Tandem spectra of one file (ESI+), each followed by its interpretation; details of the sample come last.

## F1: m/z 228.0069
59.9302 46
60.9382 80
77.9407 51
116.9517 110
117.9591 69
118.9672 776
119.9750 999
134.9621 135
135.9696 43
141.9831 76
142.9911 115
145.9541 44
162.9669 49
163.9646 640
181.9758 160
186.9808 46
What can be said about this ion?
Reads as inorganic or metal-containing ion. RT 7.1 min.

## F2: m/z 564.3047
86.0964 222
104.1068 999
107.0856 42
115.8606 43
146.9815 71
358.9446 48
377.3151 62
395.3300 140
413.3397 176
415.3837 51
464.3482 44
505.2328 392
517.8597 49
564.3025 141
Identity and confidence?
Tentatively the lipid LPC 20:5 (C28H48NO7P, [M+Na]+). RT 7.0 min.
Peak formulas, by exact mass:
- 86.0964 C5H12N+
- 104.1068 C5H14NO+
- 107.0856 C8H11+
- 146.9815 C2H5NaO4P+
- 413.3397 C26H46NaO2+ loss of C2H2NO5P
- 505.2328 C25H39NaO7P+ loss of C3H9N
- 564.3025 C28H48NNaO7P+ precursor

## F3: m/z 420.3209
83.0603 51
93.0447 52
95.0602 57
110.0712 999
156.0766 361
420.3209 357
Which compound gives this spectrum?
Tentatively the lipid FA 18:1 amide of histidine (C24H41N3O3, [M+H]+). RT 6.9 min.
Peak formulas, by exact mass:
- 83.0603 C4H7N2+
- 93.0447 C5H5N2+
- 95.0602 C5H7N2+
- 110.0712 C5H8N3+
- 156.0766 C6H10N3O2+
- 420.3209 C24H42N3O3+ precursor

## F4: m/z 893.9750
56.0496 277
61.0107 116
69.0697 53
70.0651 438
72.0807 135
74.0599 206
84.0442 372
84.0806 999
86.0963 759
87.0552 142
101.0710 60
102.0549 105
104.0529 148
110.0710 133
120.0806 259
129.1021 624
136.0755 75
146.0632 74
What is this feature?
By mass alone: 110.0710 C5H8N3+, 102.0549 C4H8NO2+, 101.0710 C4H9N2O+, 87.0552 C3H7N2O+, 86.0963 C5H12N+, 84.0806 C5H10N+, 84.0442 C4H6NO+, 74.0599 C3H8NO+, 72.0807 C4H10N+, 70.0651 C4H8N+, 69.0697 C5H9+, 56.0496 C3H6N+. Often a marker: 86.0963 (leucine or isoleucine immonium), 84.0806 (lysine or pipecolate immonium), 84.0442 (glutamate or glutamine fragment); isomers are possible. Formula: undetermined. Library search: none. RT 6.7 min.

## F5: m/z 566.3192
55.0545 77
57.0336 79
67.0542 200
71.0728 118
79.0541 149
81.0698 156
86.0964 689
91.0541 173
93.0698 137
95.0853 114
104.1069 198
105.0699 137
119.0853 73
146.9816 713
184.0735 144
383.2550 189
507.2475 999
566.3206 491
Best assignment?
C28H50NNaO7P+; most likely C28H50NO7P as [M+Na]+. No structure assigned. Likely class: Glycerophospholipids. RT 7.2 min.
Peak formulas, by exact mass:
- 55.0545 C4H7+
- 57.0336 C3H5O+
- 67.0542 C5H7+
- 79.0541 C6H7+
- 81.0698 C6H9+
- 86.0964 C5H12N+
- 91.0541 C7H7+
- 93.0698 C7H9+
- 95.0853 C7H11+
- 104.1069 C5H14NO+
- 105.0699 C8H9+
- 119.0853 C9H11+
- 146.9816 C2H5NaO4P+
- 507.2475 C25H41NaO7P+ loss of C3H9N
- 566.3206 C28H50NNaO7P+ precursor

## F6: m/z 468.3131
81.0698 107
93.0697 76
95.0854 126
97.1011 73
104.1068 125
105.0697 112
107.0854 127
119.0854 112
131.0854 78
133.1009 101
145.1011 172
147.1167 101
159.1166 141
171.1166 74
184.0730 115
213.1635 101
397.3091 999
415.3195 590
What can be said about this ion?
By mass alone: 171.1166 C13H15+, 159.1166 C12H15+, 147.1167 C11H15+, 145.1011 C11H13+, 133.1009 C10H13+, 131.0854 C10H11+, 119.0854 C9H11+, 107.0854 C8H11+, 105.0697 C8H9+, 104.1068 C5H14NO+, 97.1011 C7H13+, 95.0854 C7H11+, 93.0697 C7H9+, 81.0698 C6H9+. Formula: undetermined. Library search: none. RT 7.0 min.

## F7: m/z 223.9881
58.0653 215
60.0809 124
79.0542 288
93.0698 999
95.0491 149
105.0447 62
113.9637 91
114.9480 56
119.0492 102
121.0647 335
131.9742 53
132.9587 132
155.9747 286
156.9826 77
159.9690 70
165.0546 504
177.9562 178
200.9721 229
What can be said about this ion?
Reads as inorganic or metal-containing ion. This scan alone may not settle the call. RT 6.9 min.

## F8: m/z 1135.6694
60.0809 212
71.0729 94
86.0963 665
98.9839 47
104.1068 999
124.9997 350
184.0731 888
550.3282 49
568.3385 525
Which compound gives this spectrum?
Ion formula probably C60H101N2O14P2+. Likely class: Glycerophospholipids. RT 7.3 min.
Peak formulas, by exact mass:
- 60.0809 C3H10N+
- 86.0963 C5H12N+
- 98.9839 H4O4P+
- 104.1068 C5H14NO+
- 124.9997 C2H6O4P+
- 184.0731 C5H15NO4P+

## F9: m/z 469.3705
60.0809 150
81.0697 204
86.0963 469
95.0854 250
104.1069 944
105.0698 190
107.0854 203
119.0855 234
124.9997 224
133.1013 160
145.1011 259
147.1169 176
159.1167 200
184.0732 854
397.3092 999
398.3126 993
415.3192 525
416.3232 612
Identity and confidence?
By mass alone: 159.1167 C12H15+, 147.1169 C11H15+, 145.1011 C11H13+, 133.1013 C10H13+, 119.0855 C9H11+, 107.0854 C8H11+, 105.0698 C8H9+, 104.1069 C5H14NO+, 95.0854 C7H11+, 86.0963 C5H12N+, 81.0697 C6H9+, 60.0809 C3H10N+. Often a marker: 104.1069 (choline); isomers are possible. Formula: undetermined. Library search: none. RT 7.0 min.

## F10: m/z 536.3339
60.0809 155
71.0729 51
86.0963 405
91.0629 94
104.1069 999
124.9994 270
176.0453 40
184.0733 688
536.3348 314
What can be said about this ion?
Tentatively the lipid LPC 18:2;O (C26H50NO8P, [M+H]+). RT 6.8 min.
Peak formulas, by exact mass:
- 60.0809 C3H10N+
- 86.0963 C5H12N+
- 104.1069 C5H14NO+
- 124.9994 C2H6O4P+
- 184.0733 C5H15NO4P+
- 536.3348 C26H51NO8P+ precursor

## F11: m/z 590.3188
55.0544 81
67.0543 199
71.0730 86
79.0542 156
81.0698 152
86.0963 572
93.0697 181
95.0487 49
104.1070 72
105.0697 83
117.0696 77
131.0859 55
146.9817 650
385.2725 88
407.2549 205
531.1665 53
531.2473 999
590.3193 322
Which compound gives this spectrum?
Tentatively the lipid LPC 22:6 (C30H50NO7P, [M+Na]+). RT 7.2 min.
Peak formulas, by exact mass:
- 55.0544 C4H7+
- 67.0543 C5H7+
- 79.0542 C6H7+
- 81.0698 C6H9+
- 86.0963 C5H12N+
- 93.0697 C7H9+
- 95.0487 C6H7O+
- 104.1070 C5H14NO+
- 105.0697 C8H9+
- 117.0696 C9H9+
- 131.0859 C10H11+
- 146.9817 C2H5NaO4P+
- 531.2473 C27H41NaO7P+ loss of C3H9N
- 590.3193 C30H50NNaO7P+ precursor

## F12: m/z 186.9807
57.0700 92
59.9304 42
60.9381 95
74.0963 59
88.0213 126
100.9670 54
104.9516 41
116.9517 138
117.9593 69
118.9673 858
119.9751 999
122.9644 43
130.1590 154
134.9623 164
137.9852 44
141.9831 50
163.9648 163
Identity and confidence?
Reads as inorganic or metal-containing ion. RT 6.9 min.

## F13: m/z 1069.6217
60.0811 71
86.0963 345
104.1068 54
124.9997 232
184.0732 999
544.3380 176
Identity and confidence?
By mass alone: 104.1068 C5H14NO+, 86.0963 C5H12N+, 60.0811 C3H10N+. Formula: undetermined. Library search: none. RT 7.2 min.

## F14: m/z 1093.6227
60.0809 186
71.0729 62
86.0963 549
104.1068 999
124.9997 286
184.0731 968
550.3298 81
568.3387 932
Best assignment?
By mass alone: 104.1068 C5H14NO+, 86.0963 C5H12N+, 60.0809 C3H10N+. Often a marker: 104.1068 (choline); isomers are possible. Formula: undetermined. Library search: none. RT 7.3 min.

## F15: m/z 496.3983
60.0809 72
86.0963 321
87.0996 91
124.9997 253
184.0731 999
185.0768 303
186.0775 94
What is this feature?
By mass alone: 86.0963 C5H12N+, 60.0809 C3H10N+. Formula: undetermined. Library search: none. RT 7.0 min.

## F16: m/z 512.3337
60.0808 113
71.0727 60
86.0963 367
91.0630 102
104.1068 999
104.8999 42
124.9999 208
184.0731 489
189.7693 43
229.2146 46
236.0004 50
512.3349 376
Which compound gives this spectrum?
Tentatively the lipid LPC 16:0;O (C24H50NO8P, [M+H]+). RT 7.1 min.
Peak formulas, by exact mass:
- 60.0808 C3H10N+
- 86.0963 C5H12N+
- 104.1068 C5H14NO+
- 124.9999 C2H6O4P+
- 184.0731 C5H15NO4P+
- 512.3349 C24H51NO8P+ precursor

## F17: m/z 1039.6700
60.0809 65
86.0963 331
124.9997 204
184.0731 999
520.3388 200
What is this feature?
Ion formula probably C52H101N2O14P2+. Likely class: Glycerophospholipids. RT 7.2 min.
Peak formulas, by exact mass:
- 60.0809 C3H10N+
- 86.0963 C5H12N+
- 124.9997 C2H6O4P+
- 184.0731 C5H15NO4P+

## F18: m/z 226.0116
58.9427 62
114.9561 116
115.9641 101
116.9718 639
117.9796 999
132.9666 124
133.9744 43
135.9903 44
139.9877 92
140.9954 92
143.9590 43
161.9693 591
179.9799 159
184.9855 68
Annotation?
Reads as inorganic or metal-containing ion. RT 7.1 min.

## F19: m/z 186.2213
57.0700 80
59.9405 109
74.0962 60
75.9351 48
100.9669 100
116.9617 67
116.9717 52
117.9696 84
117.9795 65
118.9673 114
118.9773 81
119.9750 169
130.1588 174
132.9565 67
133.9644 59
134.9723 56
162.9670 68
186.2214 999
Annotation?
The ion is C12H28N+. RT 7.0 min.

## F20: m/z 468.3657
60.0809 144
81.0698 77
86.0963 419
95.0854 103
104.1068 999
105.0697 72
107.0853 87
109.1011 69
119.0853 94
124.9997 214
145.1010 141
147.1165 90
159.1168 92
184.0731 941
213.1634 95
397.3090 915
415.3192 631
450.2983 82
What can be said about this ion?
By mass alone: 159.1168 C12H15+, 147.1165 C11H15+, 145.1010 C11H13+, 119.0853 C9H11+, 109.1011 C8H13+, 107.0853 C8H11+, 105.0697 C8H9+, 104.1068 C5H14NO+, 95.0854 C7H11+, 86.0963 C5H12N+, 81.0698 C6H9+, 60.0809 C3H10N+. Often a marker: 104.1068 (choline); isomers are possible. Formula: undetermined. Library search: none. RT 7.0 min.

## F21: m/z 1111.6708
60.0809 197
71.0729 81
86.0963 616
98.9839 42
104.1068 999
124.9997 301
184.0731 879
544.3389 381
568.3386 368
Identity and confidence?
By mass alone: 104.1068 C5H14NO+, 86.0963 C5H12N+, 60.0809 C3H10N+. Often a marker: 104.1068 (choline); isomers are possible. Formula: undetermined. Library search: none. RT 7.3 min.

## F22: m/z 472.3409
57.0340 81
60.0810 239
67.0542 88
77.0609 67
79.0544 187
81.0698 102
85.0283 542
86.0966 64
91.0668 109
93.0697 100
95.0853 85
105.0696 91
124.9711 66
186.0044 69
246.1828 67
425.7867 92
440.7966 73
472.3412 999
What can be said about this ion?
Ion formula probably C29H46NO4+. RT 6.9 min.
Peak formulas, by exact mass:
- 57.0340 C3H5O+
- 60.0810 C3H10N+
- 67.0542 C5H7+
- 79.0544 C6H7+
- 81.0698 C6H9+
- 85.0283 C4H5O2+
- 86.0966 C5H12N+
- 93.0697 C7H9+
- 95.0853 C7H11+
- 105.0696 C8H9+
- 472.3412 C29H46NO4+ precursor

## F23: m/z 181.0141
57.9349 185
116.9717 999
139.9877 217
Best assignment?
Reads as inorganic or metal-containing ion. RT 7.0 min.

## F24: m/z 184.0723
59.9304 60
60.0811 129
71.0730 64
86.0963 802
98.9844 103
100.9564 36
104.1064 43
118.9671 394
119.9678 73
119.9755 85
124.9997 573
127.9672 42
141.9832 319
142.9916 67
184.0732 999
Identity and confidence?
Likely Phosphocholine, C[N+](C)(C)CCOP(=O)([O-])O (C5H15NO4P, [M]+). Likely class: Organonitrogen compounds. RT 6.9 min.
Peak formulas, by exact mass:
- 60.0811 C3H10N+ protonated trimethylamine
- 86.0963 C5H12N+ loss of H3PO4
- 98.9844 H4O4P+ loss of C5H11N
- 104.1064 C5H14NO+ choline
- 124.9997 C2H6O4P+ loss of C3H9N
- 184.0732 C5H15NO4P+ precursor
Chance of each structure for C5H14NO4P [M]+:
- Phosphocholine, C[N+](C)(C)CCOP(=O)([O-])O 86%
- none of these 14%

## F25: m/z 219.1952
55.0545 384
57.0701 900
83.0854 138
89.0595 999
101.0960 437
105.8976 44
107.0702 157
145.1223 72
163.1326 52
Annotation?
Likely 1-[2-(2-butoxyethoxy)ethoxy]butane, CCCCOCCOCCOCCCC (C12H26O3, [M+H]+). Likely class: Organooxygen compounds. RT 7.1 min.
Peak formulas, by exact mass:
- 55.0545 C4H7+ loss of C8H20O3
- 57.0701 C4H9+ (piece *CCCC)
- 83.0854 C6H11+ loss of C6H16O3
- 101.0960 C6H13O+ (piece *CCOCCCC)
- 107.0702 C4H11O3+ loss of C8H16
- 145.1223 C8H17O2+ (piece *CCOCCOCCCC)
- 163.1326 C8H19O3+ (piece *OCCOCCOCCCC)
Chance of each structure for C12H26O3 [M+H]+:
- 1-[2-(2-butoxyethoxy)ethoxy]butane, CCCCOCCOCCOCCCC 72%
- none of these 28%

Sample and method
Species: Mus musculus
Acquired on: Q Exactive
Study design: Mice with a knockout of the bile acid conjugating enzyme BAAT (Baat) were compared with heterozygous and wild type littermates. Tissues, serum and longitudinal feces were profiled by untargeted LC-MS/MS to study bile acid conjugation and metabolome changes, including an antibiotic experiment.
Extract: 70% methanol
Material: liver
Title: BAAT knockout mouse metabolome
MassIVE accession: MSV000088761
